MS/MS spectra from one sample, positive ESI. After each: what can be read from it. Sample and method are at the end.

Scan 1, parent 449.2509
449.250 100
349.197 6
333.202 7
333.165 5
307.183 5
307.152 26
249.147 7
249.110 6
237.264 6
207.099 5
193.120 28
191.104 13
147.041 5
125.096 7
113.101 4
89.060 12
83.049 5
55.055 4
Ion formula probably C23H38NaO7+. This scan alone may not settle the call. Estimated probability 0.72. Retention time: 243 s.
Annotated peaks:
- m/z 55.055 C4H7+
- m/z 83.049 C5H7O+
- m/z 89.060 C4H9O2+
- m/z 125.096 C8H13O+
- m/z 147.041 C7H8NaO2+
- m/z 191.104 C10H16NaO2+
- m/z 193.120 C10H18NaO2+
- m/z 207.099 C10H16NaO3+
- m/z 249.110 C12H18NaO4+
- m/z 249.147 C13H22NaO3+
- m/z 307.152 C15H24NaO5+ (C8H14O2 lost)
- m/z 449.250 C23H38NaO7+ precursor
Structure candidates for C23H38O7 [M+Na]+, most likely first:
- 2-glyceryl-prostaglandin H2, CCCCCC(O)C=CC1C2CC(OO2)C1CC=CCCCC(=O)OC(CO)CO (16%)
- CCCCCC(O)C=CC1OC2CC(O2)C1CC=CCCCC(=O)OC(CO)CO (10%)
- C=CC1OC(C)(C)OC1C1CC(O)C2(O)CCC(C(OCOC)C(=O)C1C)C2(C)C (3%)
- none of these (71%)

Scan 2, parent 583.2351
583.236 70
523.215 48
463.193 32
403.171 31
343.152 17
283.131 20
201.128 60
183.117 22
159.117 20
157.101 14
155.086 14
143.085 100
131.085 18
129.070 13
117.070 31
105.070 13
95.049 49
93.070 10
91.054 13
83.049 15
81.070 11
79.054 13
Ion formula probably C26H40NaO13+. Estimated probability 0.74. Retention time: 244 s.
Annotated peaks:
- m/z 79.054 C6H7+
- m/z 81.070 C6H9+
- m/z 83.049 C5H7O+
- m/z 91.054 C7H7+
- m/z 93.070 C7H9+
- m/z 95.049 C6H7O+
- m/z 105.070 C8H9+
- m/z 117.070 C9H9+
- m/z 129.070 C10H9+
- m/z 131.085 C10H11+
- m/z 143.085 C11H11+
- m/z 155.086 C12H11+
- m/z 157.101 C12H13+
- m/z 159.117 C12H15+
- m/z 183.117 C14H15+
- m/z 201.128 C14H17O+
- m/z 283.131 C16H20NaO3+
- m/z 343.152 C18H24NaO5+
- m/z 463.193 C22H32NaO9+ (C4H8O4 lost)
- m/z 523.215 C24H36NaO11+ (C2H4O2 lost)
- m/z 583.236 C26H40NaO13+ precursor

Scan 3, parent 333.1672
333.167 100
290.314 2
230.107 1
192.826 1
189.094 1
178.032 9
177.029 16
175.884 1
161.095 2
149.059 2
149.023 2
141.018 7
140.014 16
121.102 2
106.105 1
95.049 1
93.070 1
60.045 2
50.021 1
Ion formula probably C17H26NaO5+. This scan alone may not settle the call. Retention time: 245 s.

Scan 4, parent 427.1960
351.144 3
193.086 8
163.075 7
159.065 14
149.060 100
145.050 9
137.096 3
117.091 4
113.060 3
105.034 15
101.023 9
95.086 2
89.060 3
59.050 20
Ion formula probably C21H31O9+. Another ion of the same compound would help confirm this. Estimated probability 0.67. Retention time: 247 s.
Annotated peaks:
- m/z 59.050 C3H7O+
- m/z 101.023 C4H5O3+
- m/z 105.034 C7H5O+
- m/z 117.091 C6H13O2+
- m/z 145.050 C6H9O4+
- m/z 149.060 C9H9O2+
- m/z 159.065 C7H11O4+
- m/z 163.075 C10H11O2+
- m/z 193.086 C11H13O3+

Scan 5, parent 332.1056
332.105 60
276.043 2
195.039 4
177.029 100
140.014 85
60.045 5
Ion formula probably C12H24NNaO4PS+. Estimated probability 0.52. Retention time: 247 s.
Annotated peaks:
- m/z 60.045 C2H6NO+
- m/z 177.029 C4H11NaO4P+ (C8H13NS lost)
- m/z 332.105 C12H24NNaO4PS+ precursor

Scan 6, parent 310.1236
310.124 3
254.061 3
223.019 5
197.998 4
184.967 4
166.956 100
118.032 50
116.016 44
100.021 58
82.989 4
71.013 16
Ion formula probably C12H25NO4PS+. Estimated probability 0.67. Retention time: 247 s.
Annotated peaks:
- m/z 82.989 H4O3P+
- m/z 100.021 C4H6NS+
- m/z 116.016 C4H6NOS+ (C8H19O3P lost)
- m/z 118.032 C4H8NOS+ (C8H17O3P lost)
- m/z 166.956 C3H4O4PS+ (C9H21N lost)
- m/z 197.998 C4H9NO4PS+ (C8H16 lost)
- m/z 223.019 C7H12O4PS+ (C5H13N lost)
- m/z 310.124 C12H25NO4PS+ precursor
Structure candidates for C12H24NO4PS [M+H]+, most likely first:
- CCCCOP(=O)(OCCCC)SC=CC(=O)NC (in silico) (13%)
- none of these (87%)

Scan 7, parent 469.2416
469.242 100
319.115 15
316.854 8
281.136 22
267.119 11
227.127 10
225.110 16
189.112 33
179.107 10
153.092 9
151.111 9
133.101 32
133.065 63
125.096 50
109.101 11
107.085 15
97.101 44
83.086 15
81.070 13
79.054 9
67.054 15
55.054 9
Low-mass fragments fit 133.101 C10H13+, 125.096 C8H13O+, 109.101 C8H13+, 107.085 C8H11+, 97.101 C7H13+, 83.086 C6H11+, 81.070 C6H9+, 79.054 C6H7+, 67.054 C5H7+, 55.054 C4H7+. Formula: undetermined. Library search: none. Retention time: 248 s.

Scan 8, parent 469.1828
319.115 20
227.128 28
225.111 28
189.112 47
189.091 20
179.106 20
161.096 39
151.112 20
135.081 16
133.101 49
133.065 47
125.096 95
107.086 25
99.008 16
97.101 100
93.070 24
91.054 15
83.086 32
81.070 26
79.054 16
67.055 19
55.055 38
Low-mass fragments fit 151.112 C10H15O+, 135.081 C9H11O+, 133.101 C10H13+, 125.096 C8H13O+, 107.086 C8H11+, 99.008 C4H3O3+, 97.101 C7H13+, 93.070 C7H9+, 91.054 C7H7+, 83.086 C6H11+, 81.070 C6H9+, 79.054 C6H7+, 67.055 C5H7+, 55.055 C4H7+. Formula candidates: C24H30NaO8+ (score 0.31, explains 92%). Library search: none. Retention time: 249 s.

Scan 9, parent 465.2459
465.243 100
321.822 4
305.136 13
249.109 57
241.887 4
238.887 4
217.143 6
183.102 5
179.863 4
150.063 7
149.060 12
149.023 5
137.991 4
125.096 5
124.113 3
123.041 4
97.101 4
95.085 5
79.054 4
Ion formula probably C23H38NaO8+. This scan alone may not settle the call. Estimated probability 0.70. Retention time: 249 s.
Annotated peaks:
- m/z 79.054 C6H7+
- m/z 95.085 C7H11+
- m/z 97.101 C7H13+
- m/z 123.041 C5H8NaO2+
- m/z 125.096 C8H13O+
- m/z 149.023 C8H5O3+
- m/z 149.060 C9H9O2+
- m/z 183.102 C10H15O3+
- m/z 217.143 C11H21O4+
- m/z 249.109 C12H18NaO4+
- m/z 305.136 C15H22NaO5+ (C8H16O3 lost)
- m/z 465.243 C23H38NaO8+ precursor

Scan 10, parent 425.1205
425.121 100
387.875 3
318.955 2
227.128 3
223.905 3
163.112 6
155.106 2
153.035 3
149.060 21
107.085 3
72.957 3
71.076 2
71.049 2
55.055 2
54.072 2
Ion formula probably C21H22NaO8+. Estimated probability 0.79. Retention time: 251 s.
Annotated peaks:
- m/z 55.055 C4H7+
- m/z 71.049 C4H7O+
- m/z 107.085 C8H11+
- m/z 149.060 C9H9O2+
- m/z 155.106 C9H15O2+
- m/z 163.112 C11H15O+
- m/z 425.121 C21H22NaO8+ precursor

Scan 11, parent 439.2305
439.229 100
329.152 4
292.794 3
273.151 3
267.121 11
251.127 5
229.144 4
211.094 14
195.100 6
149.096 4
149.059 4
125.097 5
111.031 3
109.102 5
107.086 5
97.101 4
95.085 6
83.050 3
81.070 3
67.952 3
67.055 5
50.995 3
Ion formula probably C21H36NaO8+. This scan alone may not settle the call. Estimated probability 0.71. Retention time: 251 s.
Annotated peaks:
- m/z 67.055 C5H7+
- m/z 81.070 C6H9+
- m/z 83.050 C5H7O+
- m/z 95.085 C7H11+
- m/z 97.101 C7H13+
- m/z 107.086 C8H11+
- m/z 109.102 C8H13+
- m/z 125.097 C8H13O+
- m/z 149.059 C9H9O2+
- m/z 149.096 C10H13O+
- m/z 195.100 C9H16NaO3+
- m/z 211.094 C9H16NaO4+
- m/z 267.121 C12H20NaO5+ (C9H16O3 lost)
- m/z 439.229 C21H36NaO8+ precursor

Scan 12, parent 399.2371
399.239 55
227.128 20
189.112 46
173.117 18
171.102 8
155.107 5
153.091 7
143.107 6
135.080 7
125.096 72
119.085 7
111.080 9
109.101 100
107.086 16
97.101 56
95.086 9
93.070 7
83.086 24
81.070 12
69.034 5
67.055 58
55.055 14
C21H35O7+; most likely C21H34O7 as [M+H]+. No structure assigned. Estimated probability 0.73. Retention time: 252 s.
Annotated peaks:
- m/z 55.055 C4H7+
- m/z 67.055 C5H7+
- m/z 69.034 C4H5O+
- m/z 81.070 C6H9+
- m/z 83.086 C6H11+
- m/z 93.070 C7H9+
- m/z 95.086 C7H11+
- m/z 97.101 C7H13+
- m/z 107.086 C8H11+
- m/z 109.101 C8H13+
- m/z 111.080 C7H11O+
- m/z 119.085 C9H11+
- m/z 125.096 C8H13O+
- m/z 135.080 C9H11O+
- m/z 143.107 C8H15O2+
- m/z 153.091 C9H13O2+
- m/z 155.107 C9H15O2+
- m/z 171.102 C9H15O3+
- m/z 173.117 C9H17O3+
- m/z 189.112 C9H17O4+
- m/z 227.128 C12H19O4+ (C9H16O3 lost)
- m/z 399.239 C21H35O7+ precursor

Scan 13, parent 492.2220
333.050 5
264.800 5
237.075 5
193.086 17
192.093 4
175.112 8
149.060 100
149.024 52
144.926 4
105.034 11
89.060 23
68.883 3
C25H34NO9+; most likely C25H30O9 as [M+NH4]+. No structure assigned. Estimated probability 0.78. Retention time: 252 s.
Annotated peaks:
- m/z 89.060 C4H9O2+
- m/z 105.034 C7H5O+
- m/z 149.024 C8H5O3+
- m/z 149.060 C9H9O2+
- m/z 175.112 C12H15O+
- m/z 193.086 C11H13O3+
- m/z 237.075 C12H13O5+

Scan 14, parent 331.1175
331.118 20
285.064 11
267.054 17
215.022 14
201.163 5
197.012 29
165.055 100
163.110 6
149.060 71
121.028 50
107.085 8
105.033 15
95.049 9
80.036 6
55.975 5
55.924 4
C18H19O6+; most likely C18H18O6 as [M+H]+. No structure assigned. Estimated probability 0.70. Retention time: 253 s.
Annotated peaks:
- m/z 95.049 C6H7O+
- m/z 105.033 C7H5O+
- m/z 107.085 C8H11+
- m/z 121.028 C7H5O2+
- m/z 149.060 C9H9O2+ (C9H10O4 lost)
- m/z 165.055 C9H9O3+ (C9H10O3 lost)
- m/z 331.118 C18H19O6+ precursor
Structure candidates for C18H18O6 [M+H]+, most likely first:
- O=C(OCCOCCOC(=O)c1ccc(O)cc1)c1ccccc1 (in silico) (9%)
- O=C(OCCOCCOC(=O)c1ccccc1O)c1ccccc1 (in silico) (8%)
- none of these (83%)

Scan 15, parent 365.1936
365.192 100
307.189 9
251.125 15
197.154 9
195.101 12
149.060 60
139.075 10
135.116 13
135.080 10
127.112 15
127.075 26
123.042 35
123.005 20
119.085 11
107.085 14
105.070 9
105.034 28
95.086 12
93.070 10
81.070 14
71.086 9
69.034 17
Ion formula probably C18H30NaO6+. Another ion of the same compound would help confirm this. Estimated probability 0.52. Retention time: 254 s.
Annotated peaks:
- m/z 69.034 C4H5O+
- m/z 71.086 C5H11+
- m/z 81.070 C6H9+
- m/z 93.070 C7H9+
- m/z 95.086 C7H11+
- m/z 105.034 C7H5O+
- m/z 105.070 C8H9+
- m/z 107.085 C8H11+
- m/z 119.085 C9H11+
- m/z 123.005 C4H4NaO3+
- m/z 123.042 C5H8NaO2+
- m/z 127.075 C7H11O2+
- m/z 127.112 C8H15O+
- m/z 135.080 C9H11O+
- m/z 135.116 C10H15+
- m/z 139.075 C8H11O2+
- m/z 149.060 C9H9O2+
- m/z 195.101 C11H15O3+ (C7H15NaO3 lost)
- m/z 197.154 C12H21O2+ (C6H9NaO4 lost)
- m/z 251.125 C12H20NaO4+ (C6H10O2 lost)
- m/z 307.189 C18H27O4+ (H3NaO2 lost)
- m/z 365.192 C18H30NaO6+ precursor

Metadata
Sample origin: Homo sapiens
MS platform: Q Exactive
Sample: extract: ethanol-water (1:1); clinical group: Staphylococcus aureus device infection; treatment: bacteriophage therapy with antibiotics; method: C18 reverse phase, positive ESI, Q Exactive; time: day 2; material: nasal cavity swab
Study: Bacteriophage
